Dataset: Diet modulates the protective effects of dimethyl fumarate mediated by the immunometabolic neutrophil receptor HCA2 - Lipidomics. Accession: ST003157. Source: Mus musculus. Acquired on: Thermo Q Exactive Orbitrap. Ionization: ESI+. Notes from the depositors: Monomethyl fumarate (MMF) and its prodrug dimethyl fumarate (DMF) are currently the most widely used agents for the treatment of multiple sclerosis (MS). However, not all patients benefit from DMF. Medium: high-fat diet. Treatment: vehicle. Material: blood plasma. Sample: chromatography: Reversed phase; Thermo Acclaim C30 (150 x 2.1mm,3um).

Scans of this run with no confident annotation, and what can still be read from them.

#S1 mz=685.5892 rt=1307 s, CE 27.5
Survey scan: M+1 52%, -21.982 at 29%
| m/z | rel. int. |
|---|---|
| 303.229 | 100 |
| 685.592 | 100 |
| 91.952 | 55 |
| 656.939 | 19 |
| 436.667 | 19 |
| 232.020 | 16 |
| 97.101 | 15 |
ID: Likely formula C46H78O2 ([M+Na]+, ion C46H78NaO2+). Likely class: Steroids and steroid derivatives. This scan alone may not settle the call. Confidence 0.92.
Assigned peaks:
  97.101: C7H13+
  303.229: C18H32NaO2+
  685.592: C46H78NaO2+ (precursor)
Structure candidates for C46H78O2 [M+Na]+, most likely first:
  SE 28:1/18:2, CCCCCC=CCC=CCCCCCCCC(=O)OC1CCC2(C)C(=CCC3C2CCC2(C)C(C(C)CCC(C)C(C)C)CCC32)C1 30%
  CCCCCC=CCC=CCCCCCCCC(=O)OC1CCC2(C)C(=CCC3(C)C2CCC2(C)C(C(C)CCCC(C)C)CCC23)C1 8%
  CCCCCC=CCC=CCCCCCCCC(=O)OC1CCC2(C)C(=CCC3C2CCC2(C)C(C(C)CCCCC(C)C)CCC32)C1 5%
  something else 57%

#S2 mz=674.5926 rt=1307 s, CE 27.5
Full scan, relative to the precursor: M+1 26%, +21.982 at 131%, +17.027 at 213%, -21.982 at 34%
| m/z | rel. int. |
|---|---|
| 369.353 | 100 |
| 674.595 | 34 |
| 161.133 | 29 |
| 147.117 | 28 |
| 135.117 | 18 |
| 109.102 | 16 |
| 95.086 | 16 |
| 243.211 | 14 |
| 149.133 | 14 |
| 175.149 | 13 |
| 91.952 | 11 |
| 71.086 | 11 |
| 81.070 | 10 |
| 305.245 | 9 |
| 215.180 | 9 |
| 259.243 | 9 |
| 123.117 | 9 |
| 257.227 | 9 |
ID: Probably CE 18:1, C45H78O2, as [M+Na]+. What was isolated is the M+1 isotope of that ion. Confidence 0.74.

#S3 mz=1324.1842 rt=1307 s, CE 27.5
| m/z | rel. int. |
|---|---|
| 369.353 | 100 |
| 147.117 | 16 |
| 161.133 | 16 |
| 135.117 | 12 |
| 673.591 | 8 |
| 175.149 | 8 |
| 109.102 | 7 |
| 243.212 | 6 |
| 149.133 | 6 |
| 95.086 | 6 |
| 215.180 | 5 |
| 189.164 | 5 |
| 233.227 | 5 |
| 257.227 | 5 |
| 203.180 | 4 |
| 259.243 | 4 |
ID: A weak lead: CE 18:1, C45H78O2, [2M+Na]+. This ion alone may not settle the call. Confidence 0.68. The spectrum may be mixed.
Assigned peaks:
  95.086: C7H11+
  109.102: C8H13+
  135.117: C10H15+
  147.117: C11H15+
  149.133: C11H17+
  161.133: C12H17+
  175.149: C13H19+
  189.164: C14H21+
  203.180: C15H23+
  215.180: C16H23+
  233.227: C17H29+
  243.212: C18H27+
  257.227: C19H29+
  259.243: C19H31+

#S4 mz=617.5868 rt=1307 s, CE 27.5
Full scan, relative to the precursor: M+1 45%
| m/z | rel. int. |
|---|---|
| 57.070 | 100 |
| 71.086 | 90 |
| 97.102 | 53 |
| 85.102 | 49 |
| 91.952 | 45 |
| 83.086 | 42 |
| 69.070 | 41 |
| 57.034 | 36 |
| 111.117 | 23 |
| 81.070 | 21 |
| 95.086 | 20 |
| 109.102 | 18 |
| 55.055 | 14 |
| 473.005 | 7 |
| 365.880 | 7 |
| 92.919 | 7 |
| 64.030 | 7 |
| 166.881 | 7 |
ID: Best ion formula, uncertain: C41H77O3+. Confidence 0.62.
Assigned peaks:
  55.055: C4H7+
  57.034: C3H5O+
  57.070: C4H9+
  69.070: C5H9+
  71.086: C5H11+
  81.070: C6H9+
  83.086: C6H11+
  85.102: C6H13+
  95.086: C7H11+
  97.102: C7H13+
  109.102: C8H13+
  111.117: C8H15+
Structure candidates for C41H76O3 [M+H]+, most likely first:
  CC(C)CCCCCCCCCCCCCCCOCC(CO)OCCCCCCCCC1CCC2C(C1)C1C3CCC3C21 (in silico) 4%
  CC(C)CCCCCCCCCCCCCCCOCC(CO)OCCCCCCCCC1CCC2C3C=CCCC3C2C1 (in silico) 3%
  CCCCCCCCCCCCCCCCCCOCC(CO)OCCCCCCCCC1CCC2C(C1)C1C3CCC3C21 (in silico) 3%
  something else 90%

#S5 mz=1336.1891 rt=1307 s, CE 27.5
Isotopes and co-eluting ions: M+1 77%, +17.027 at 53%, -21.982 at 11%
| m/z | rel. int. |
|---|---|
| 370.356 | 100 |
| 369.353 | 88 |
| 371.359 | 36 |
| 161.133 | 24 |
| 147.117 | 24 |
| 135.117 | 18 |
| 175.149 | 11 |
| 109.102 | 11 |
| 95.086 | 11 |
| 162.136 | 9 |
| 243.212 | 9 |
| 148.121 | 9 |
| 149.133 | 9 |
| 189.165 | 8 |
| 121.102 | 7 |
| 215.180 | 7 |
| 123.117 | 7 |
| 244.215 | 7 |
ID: Fragments with one fitting formula: 161.133 C12H17+, 149.133 C11H17+, 147.117 C11H15+, 135.117 C10H15+, 123.117 C9H15+, 121.102 C9H13+, 109.102 C8H13+, 95.086 C7H11+.

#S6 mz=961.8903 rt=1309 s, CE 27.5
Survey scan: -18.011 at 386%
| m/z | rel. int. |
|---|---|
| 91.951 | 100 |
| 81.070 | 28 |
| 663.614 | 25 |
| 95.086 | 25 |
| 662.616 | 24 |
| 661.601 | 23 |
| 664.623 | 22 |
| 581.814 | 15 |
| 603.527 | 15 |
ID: Best ion formula, uncertain: C61H118NO6+. What was isolated is the M+1 isotope of that ion.

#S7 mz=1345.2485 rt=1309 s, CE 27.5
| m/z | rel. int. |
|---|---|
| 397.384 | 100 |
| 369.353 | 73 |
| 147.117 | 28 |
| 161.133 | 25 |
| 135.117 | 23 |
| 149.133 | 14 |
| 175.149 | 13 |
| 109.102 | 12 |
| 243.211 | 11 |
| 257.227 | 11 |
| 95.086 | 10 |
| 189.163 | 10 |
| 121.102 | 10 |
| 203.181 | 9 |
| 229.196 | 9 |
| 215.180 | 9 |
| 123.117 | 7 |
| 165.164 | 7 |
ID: Fragments with one fitting formula: 165.164 C12H21+, 161.133 C12H17+, 149.133 C11H17+, 147.117 C11H15+, 135.117 C10H15+, 123.117 C9H15+, 121.102 C9H13+, 109.102 C8H13+, 95.086 C7H11+.

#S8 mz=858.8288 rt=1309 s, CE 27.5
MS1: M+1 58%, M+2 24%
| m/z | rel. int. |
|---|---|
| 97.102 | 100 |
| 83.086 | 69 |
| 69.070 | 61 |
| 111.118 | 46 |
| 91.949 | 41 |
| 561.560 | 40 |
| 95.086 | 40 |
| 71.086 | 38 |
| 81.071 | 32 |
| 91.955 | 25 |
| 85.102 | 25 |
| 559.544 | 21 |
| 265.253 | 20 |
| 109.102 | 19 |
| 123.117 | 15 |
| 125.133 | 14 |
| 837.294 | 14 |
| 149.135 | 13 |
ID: Best ion formula, uncertain: C56H108NO4+. This ion alone may not settle the call. Confidence 0.63.
Assigned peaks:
  69.070: C5H9+
  71.086: C5H11+
  81.071: C6H9+
  83.086: C6H11+
  85.102: C6H13+
  95.086: C7H11+
  97.102: C7H13+
  109.102: C8H13+
  111.118: C8H15+
  123.117: C9H15+
  125.133: C9H17+
  265.253: C18H33O+
  559.544: C38H71O2+
  561.560: C38H73O2+
